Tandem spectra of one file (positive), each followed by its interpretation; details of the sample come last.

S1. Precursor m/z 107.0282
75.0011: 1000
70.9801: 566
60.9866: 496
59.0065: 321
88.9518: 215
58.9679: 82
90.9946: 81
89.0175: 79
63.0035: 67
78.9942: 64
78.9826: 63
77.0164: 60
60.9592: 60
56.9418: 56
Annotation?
Precursor loses CH4O to 75.0011, C2H6O to 60.9866. Formula: undetermined. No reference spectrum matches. tR 24.7 min.

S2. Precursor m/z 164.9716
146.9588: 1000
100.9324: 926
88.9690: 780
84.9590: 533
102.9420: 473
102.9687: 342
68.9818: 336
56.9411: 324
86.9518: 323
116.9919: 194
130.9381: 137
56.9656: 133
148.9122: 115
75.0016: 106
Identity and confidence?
Likely inorganic or metal-containing ion. tR 24.2 min.

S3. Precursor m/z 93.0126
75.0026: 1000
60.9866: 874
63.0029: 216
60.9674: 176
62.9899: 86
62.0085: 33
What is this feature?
Precursor loses H2O to 75.0026, CH2O to 63.0029, CH4O to 60.9866. Formula: undetermined. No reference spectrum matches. tR 24.4 min.

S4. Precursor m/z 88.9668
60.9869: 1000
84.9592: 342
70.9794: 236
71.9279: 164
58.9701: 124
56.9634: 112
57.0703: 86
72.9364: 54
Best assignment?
Likely inorganic or metal-containing ion. tR 24.3 min.

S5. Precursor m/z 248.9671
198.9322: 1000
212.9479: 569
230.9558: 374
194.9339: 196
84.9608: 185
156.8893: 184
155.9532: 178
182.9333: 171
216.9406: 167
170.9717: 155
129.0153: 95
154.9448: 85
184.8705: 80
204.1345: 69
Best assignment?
Likely inorganic or metal-containing ion. tR 24.5 min.

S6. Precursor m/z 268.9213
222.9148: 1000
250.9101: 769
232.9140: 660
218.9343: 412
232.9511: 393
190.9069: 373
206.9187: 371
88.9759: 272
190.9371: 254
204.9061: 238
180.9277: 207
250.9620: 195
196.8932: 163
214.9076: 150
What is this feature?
Precursor loses H2O to 250.9101, CH2O2 to 222.9148, CH2O2 + H2O to 204.9061. Formula: undetermined. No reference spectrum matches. tR 24.4 min.

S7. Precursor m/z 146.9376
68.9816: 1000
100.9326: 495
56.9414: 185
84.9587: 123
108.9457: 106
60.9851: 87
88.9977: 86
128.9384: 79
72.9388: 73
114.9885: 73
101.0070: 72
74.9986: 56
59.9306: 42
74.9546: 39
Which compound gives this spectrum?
Likely inorganic or metal-containing ion. tR 24.5 min.

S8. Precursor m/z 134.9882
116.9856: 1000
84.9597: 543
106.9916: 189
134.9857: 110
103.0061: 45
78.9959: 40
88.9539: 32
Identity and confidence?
Likely inorganic or metal-containing ion. tR 24.1 min.

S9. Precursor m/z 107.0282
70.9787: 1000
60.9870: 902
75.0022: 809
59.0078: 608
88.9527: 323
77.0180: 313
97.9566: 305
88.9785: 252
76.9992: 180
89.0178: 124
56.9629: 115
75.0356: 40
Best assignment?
Precursor loses H2O to 89.0178, CH2O to 77.0180, CH4O to 75.0022, C2H6O to 60.9870. Formula: undetermined. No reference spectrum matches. tR 24.2 min.

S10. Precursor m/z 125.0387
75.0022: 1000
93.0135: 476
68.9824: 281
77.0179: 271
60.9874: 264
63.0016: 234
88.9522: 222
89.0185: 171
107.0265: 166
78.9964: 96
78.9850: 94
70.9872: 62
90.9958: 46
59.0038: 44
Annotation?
Likely aluminium adduct ion: AlC2H10O4+. tR 24.3 min.

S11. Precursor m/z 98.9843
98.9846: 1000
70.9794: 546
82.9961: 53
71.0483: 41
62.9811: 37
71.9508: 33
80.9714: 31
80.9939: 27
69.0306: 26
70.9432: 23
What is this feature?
Likely inorganic or metal-containing ion. tR 24.6 min.

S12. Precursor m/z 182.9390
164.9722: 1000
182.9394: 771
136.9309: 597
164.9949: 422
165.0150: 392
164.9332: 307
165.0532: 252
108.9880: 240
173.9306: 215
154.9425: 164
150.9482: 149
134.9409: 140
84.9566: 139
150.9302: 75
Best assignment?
Likely inorganic or metal-containing ion. A better scan would help confirm this. tR 24.3 min.

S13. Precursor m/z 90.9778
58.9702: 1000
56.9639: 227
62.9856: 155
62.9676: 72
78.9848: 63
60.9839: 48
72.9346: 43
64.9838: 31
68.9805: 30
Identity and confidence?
Likely inorganic or metal-containing ion. tR 24.6 min.

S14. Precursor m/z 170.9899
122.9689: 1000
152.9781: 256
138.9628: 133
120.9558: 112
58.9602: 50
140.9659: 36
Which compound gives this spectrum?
Likely inorganic or metal-containing ion. tR 24.5 min.

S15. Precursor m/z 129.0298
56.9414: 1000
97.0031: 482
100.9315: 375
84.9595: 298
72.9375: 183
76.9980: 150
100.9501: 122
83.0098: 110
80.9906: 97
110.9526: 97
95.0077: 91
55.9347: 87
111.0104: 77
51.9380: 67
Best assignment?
Likely inorganic or metal-containing ion. A better scan would help confirm this. tR 24.3 min.

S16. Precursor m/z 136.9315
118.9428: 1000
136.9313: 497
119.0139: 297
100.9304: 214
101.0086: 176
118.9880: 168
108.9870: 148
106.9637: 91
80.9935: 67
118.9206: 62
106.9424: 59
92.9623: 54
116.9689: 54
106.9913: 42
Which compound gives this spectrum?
Likely inorganic or metal-containing ion. tR 24.8 min.

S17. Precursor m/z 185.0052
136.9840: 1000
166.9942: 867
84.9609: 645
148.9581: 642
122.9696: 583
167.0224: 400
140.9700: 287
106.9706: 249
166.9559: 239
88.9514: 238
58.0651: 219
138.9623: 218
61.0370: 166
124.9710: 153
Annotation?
Likely inorganic or metal-containing ion. A better scan would help confirm this. tR 24.4 min.

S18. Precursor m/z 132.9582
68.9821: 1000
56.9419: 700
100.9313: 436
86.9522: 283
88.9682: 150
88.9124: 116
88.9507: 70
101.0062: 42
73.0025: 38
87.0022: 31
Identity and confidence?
Likely inorganic or metal-containing ion. tR 24.4 min.

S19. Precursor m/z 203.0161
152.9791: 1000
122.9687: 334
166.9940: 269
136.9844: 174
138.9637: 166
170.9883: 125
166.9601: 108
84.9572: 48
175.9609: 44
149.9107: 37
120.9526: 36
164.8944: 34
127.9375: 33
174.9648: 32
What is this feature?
Likely inorganic or metal-containing ion. tR 24.1 min.

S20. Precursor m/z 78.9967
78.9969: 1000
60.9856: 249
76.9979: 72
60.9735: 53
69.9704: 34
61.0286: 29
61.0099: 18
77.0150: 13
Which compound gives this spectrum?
Likely inorganic or metal-containing ion. tR 24.4 min.

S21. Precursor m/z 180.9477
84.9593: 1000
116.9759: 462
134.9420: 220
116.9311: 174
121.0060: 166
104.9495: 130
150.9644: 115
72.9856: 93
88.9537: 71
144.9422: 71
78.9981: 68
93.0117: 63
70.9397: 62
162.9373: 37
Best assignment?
Likely inorganic or metal-containing ion. tR 24.4 min.

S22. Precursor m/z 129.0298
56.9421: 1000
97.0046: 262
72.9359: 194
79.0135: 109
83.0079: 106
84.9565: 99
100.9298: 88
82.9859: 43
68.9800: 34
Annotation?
Likely inorganic or metal-containing ion. A better scan would help confirm this. tR 24.8 min.

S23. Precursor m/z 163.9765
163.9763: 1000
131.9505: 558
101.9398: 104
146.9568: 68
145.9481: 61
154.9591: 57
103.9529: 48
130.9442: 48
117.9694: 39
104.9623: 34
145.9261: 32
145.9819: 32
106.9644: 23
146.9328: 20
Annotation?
Likely inorganic or metal-containing ion. tR 24.7 min.

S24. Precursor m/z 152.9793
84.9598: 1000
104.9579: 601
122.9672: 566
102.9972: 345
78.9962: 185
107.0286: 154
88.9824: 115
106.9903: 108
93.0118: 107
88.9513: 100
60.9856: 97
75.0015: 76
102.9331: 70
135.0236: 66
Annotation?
Likely inorganic or metal-containing ion. tR 24.1 min.

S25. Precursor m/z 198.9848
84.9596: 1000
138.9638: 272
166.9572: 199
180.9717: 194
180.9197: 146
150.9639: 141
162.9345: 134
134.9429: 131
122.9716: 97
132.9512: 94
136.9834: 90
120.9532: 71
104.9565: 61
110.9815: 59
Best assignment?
Likely inorganic or metal-containing ion. tR 24.1 min.

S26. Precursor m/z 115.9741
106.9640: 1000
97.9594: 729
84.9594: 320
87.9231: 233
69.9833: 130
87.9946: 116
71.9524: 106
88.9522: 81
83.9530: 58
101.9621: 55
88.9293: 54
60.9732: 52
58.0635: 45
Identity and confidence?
Likely inorganic or metal-containing ion. tR 24.2 min.

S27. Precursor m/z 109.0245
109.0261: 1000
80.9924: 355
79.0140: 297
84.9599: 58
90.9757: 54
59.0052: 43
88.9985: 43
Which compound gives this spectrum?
Precursor loses C2H4 to 80.9924, CH2O to 79.0140. Formula: undetermined. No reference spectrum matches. tR 24.2 min.

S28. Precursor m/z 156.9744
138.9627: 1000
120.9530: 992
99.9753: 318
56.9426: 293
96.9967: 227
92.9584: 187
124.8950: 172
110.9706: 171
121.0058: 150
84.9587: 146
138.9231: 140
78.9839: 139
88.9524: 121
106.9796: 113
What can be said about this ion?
Likely inorganic or metal-containing ion. A better scan would help confirm this. tR 24.3 min.

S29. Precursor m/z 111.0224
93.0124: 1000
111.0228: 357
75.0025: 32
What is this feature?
CH7N2O2S+; most likely CH6N2O2S as [M+H]+. No structure assigned. tR 24.6 min.
Ranked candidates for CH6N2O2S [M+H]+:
  (aminosulfonimidoyl)oxymethane, COS(=N)(N)=O 0.10
  something else 0.90

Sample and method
Instrument: 6545 Q-TOF LC/MS
Run type: blank
Title: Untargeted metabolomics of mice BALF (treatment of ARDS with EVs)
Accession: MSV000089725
